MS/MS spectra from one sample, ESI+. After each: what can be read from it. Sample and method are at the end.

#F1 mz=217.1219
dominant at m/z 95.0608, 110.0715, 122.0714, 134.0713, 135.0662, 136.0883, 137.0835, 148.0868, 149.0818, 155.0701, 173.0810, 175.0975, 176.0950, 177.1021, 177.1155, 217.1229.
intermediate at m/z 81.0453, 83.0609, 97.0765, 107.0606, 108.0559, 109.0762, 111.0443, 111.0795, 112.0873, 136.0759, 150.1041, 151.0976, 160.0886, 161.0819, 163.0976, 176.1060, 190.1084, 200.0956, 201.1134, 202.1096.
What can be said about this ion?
Ion formula probably C14H17O2+. This spectrum alone may not be enough to confirm it. Some main peaks are unassigned, so the spectrum may be mixed. tR 9.7 min.

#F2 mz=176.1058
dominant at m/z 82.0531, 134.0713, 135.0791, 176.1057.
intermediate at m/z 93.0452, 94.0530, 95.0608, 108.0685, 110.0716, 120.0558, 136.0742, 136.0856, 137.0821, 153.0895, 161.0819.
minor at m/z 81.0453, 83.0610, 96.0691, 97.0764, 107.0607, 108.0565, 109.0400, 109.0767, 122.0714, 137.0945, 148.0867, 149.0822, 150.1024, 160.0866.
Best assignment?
By mass alone: 134.0713 C7H8N3+, 120.0558 C6H6N3+, 110.0716 C5H8N3+. tR 9.7 min.

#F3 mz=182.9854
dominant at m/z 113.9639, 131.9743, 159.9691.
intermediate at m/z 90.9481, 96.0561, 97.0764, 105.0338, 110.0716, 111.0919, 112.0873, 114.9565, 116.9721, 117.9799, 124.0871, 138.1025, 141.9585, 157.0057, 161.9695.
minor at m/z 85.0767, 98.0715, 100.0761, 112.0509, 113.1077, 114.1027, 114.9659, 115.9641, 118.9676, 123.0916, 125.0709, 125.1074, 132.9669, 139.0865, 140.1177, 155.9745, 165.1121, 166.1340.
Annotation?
Likely inorganic or metal-containing ion. tR 9.8 min.

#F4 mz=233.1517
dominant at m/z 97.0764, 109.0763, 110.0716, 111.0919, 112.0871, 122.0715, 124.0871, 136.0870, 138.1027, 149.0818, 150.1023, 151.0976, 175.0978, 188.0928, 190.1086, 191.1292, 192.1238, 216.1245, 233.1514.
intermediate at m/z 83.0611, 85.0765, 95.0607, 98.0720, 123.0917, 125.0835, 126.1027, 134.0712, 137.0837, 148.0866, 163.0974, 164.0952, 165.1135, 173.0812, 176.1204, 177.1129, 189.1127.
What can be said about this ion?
Ion formula probably C11H17N6+. Another ion of the same compound would help confirm this. tR 9.6 min.

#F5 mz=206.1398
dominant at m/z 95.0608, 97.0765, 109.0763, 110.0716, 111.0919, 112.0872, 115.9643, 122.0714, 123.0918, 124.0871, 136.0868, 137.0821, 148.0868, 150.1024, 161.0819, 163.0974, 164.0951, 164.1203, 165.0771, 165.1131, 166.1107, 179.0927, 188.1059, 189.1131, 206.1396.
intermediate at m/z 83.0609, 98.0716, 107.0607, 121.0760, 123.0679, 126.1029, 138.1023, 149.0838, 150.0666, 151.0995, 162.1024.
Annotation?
Precursor loses NH3 to 189.1131, C2H7N to 161.0819. Fragments: 165.1131 C8H13N4+, 148.0868 C8H10N3+, 137.0821 C6H9N4+, 124.0871 C6H10N3+, 122.0714 C6H8N3+, 112.0872 C5H10N3+. Ion formula probably C10H16N5+. tR 9.7 min.

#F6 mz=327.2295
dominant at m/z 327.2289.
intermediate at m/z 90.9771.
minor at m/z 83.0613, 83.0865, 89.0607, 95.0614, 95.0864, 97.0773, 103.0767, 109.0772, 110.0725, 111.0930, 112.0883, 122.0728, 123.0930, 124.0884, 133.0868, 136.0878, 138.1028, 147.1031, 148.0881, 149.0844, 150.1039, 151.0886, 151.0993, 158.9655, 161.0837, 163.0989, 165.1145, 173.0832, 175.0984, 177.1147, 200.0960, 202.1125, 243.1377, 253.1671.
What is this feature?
The ion is C20H32NaO2+. Another ion of the same compound would help confirm this. tR 9.8 min.

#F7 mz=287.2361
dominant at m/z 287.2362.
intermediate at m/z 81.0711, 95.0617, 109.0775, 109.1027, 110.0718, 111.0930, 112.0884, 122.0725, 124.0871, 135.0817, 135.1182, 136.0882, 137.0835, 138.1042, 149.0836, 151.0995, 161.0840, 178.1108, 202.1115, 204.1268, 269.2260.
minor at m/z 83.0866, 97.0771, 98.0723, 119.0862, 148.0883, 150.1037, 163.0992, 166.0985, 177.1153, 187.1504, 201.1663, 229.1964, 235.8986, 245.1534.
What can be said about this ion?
Precursor loses H2O to 269.2260. The ion is C20H31O+. This scan alone may not settle the call. tR 9.7 min.

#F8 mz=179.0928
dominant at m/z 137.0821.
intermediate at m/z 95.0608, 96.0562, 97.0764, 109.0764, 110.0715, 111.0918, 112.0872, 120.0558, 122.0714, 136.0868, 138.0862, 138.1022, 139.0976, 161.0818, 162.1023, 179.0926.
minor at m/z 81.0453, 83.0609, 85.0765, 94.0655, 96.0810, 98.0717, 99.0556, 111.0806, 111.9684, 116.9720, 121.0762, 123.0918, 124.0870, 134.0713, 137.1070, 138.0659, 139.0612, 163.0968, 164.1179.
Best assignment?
Precursor loses C2H2O to 137.0821, HNCO to 136.0868. Fragment formulas: 137.0821 C6H9N4+, 136.0868 C7H10N3+, 110.0715 C5H8N3+, 95.0608 C5H7N2+. Likely formula C8H10N4O ([M+H]+, ion C8H11N4O+). tR 9.7 min.

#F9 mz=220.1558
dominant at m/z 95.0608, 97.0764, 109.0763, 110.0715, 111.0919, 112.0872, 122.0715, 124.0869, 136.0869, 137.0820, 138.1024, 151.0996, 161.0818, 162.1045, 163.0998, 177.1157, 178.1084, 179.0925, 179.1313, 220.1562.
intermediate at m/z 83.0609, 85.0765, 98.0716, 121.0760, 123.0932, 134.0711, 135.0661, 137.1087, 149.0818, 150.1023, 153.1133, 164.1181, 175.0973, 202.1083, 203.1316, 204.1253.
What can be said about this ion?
Main product ions: 137.0820 C6H9N4+, 112.0872 C5H10N3+. Ion formula probably C11H18N5+. tR 9.7 min.

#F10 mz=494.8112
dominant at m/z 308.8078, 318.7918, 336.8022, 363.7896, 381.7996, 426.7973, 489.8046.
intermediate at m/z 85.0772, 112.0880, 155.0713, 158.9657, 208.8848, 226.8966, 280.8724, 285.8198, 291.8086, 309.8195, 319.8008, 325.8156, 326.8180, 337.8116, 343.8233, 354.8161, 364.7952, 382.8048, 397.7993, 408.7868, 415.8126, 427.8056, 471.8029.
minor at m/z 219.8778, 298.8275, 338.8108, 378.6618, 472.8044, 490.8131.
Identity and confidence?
Likely inorganic or metal-containing ion. tR 9.8 min.

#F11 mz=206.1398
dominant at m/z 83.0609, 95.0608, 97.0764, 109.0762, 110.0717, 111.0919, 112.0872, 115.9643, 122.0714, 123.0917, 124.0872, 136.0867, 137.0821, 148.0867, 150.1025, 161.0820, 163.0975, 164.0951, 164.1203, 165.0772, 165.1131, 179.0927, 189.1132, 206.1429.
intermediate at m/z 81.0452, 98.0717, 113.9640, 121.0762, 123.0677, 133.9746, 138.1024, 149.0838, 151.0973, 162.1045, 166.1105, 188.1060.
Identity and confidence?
Precursor loses NH3 to 189.1132, C2H7N to 161.0820. By mass alone: 148.0867 C8H10N3+, 124.0872 C6H10N3+, 123.0917 C7H11N2+, 122.0714 C6H8N3+, 112.0872 C5H10N3+, 110.0717 C5H8N3+, 97.0764 C5H9N2+, 95.0608 C5H7N2+. tR 9.8 min.

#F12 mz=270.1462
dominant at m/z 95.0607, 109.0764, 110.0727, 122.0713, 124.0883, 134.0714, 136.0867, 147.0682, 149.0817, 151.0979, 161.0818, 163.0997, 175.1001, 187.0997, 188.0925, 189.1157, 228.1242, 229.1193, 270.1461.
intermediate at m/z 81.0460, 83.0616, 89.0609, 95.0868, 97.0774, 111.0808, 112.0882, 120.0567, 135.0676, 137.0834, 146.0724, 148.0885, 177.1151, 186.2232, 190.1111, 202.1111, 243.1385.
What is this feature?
Precursor loses C6H10O4 to 124.0883. By mass alone: 136.0867 C7H10N3+, 134.0714 C7H8N3+, 122.0713 C6H8N3+, 109.0764 C6H9N2+, 95.0607 C5H7N2+, 89.0609 C4H9O2+. tR 9.7 min.

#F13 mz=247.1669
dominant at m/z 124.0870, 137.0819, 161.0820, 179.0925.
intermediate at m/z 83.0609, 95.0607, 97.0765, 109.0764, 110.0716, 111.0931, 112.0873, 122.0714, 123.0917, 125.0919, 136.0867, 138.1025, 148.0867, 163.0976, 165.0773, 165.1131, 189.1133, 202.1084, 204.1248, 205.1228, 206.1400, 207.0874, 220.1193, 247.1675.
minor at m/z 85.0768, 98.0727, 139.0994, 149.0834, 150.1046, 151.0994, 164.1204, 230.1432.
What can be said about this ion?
The ion is C12H19N6+. This scan alone may not settle the call. tR 9.7 min.

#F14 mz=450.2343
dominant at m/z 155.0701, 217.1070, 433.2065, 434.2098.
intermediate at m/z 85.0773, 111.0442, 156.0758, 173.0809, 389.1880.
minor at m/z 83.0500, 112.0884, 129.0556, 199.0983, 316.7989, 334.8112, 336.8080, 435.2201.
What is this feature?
Fragment formulas: 433.2065 C20H33O10+, 217.1070 C10H17O5+, 173.0809 C8H13O4+, 155.0701 C8H11O3+. [M+NH4]+ of C20H32O10, probably 1,4,7,14,17,20-hexaoxacyclohexacosane-8,13,21,26-tetrone, O=C1CCCCC(=O)OCCOCCOC(=O)CCCCC(=O)OCCOCCO1. Likely class: Carboxylic acids and derivatives. tR 9.7 min.
Candidates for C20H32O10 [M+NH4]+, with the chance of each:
  1,4,7,14,17,20-hexaoxacyclohexacosane-8,13,21,26-tetrone, O=C1CCCCC(=O)OCCOCCOC(=O)CCCCC(=O)OCCOCCO1: 73%
  none of these: 27%

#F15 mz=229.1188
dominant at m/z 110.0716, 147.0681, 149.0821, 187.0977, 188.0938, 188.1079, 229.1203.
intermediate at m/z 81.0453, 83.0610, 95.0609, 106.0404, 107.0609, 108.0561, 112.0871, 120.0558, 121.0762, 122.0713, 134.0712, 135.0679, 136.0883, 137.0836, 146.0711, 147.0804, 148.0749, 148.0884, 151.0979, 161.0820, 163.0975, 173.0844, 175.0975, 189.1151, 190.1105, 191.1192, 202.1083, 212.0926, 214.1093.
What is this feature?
Precursor loses NH3 to 212.0926, HCN to 202.1083. Ion formula probably C11H13N6+. tR 9.7 min.

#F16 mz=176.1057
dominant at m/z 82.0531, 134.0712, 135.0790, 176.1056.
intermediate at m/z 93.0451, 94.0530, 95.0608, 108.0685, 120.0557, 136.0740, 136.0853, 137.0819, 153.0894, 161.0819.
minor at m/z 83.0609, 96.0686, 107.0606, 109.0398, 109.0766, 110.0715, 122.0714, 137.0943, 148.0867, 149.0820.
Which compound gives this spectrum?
By mass alone: 134.0712 C7H8N3+, 120.0557 C6H6N3+. tR 9.8 min.

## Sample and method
Mass spectrometer: Q Exactive
Preparation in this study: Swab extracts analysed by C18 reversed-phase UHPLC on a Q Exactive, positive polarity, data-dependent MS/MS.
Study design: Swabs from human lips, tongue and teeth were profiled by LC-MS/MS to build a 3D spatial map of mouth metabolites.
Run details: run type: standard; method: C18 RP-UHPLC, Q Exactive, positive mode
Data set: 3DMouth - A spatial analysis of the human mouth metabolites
Tags: Human, Swab, Mouth, Teeth
Repository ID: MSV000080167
